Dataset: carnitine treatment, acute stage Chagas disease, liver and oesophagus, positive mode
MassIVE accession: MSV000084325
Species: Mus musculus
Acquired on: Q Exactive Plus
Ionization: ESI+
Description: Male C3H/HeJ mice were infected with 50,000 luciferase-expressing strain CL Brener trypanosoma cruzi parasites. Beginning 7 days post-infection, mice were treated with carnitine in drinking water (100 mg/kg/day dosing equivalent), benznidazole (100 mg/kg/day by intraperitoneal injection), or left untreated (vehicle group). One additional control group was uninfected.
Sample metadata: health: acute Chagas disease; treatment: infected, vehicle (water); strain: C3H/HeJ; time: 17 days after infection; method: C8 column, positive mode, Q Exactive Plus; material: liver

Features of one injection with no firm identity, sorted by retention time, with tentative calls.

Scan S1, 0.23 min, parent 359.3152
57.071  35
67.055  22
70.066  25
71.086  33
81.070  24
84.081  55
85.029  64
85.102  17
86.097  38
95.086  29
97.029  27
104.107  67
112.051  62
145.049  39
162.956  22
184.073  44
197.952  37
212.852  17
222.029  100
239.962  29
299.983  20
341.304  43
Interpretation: Low-mass fragments fit 104.107 C5H14NO+, 97.029 C5H5O2+, 95.086 C7H11+, 86.097 C5H12N+, 85.102 C6H13+, 85.029 C4H5O2+, 84.081 C5H10N+, 81.070 C6H9+, 71.086 C5H11+, 70.066 C4H8N+, 67.055 C5H7+, 57.071 C4H9+. Possible markers: 104.107 (choline), 84.081 (lysine or pipecolate immonium), 70.066 (proline immonium). No formula scored well. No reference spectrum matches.

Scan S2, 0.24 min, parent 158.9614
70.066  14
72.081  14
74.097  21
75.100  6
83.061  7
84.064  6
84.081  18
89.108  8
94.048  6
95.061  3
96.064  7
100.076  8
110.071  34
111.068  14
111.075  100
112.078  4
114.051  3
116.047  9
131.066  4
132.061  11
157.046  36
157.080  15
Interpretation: Likely inorganic or metal-containing ion. This scan alone may not settle the call. (p = 0.60)

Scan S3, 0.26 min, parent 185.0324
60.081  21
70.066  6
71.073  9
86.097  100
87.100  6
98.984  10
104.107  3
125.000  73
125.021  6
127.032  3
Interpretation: Best ion formula, uncertain: C5H10KN2O3+. This ion alone may not settle the call. (p = 0.68).
Annotated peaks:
- 60.081 C3H10N+
- 70.066 C4H8N+
- 98.984 C2H4KO2+ (loss of C3H6N2O)
- 125.000 C4H6KO2+ (loss of CH4N2O)
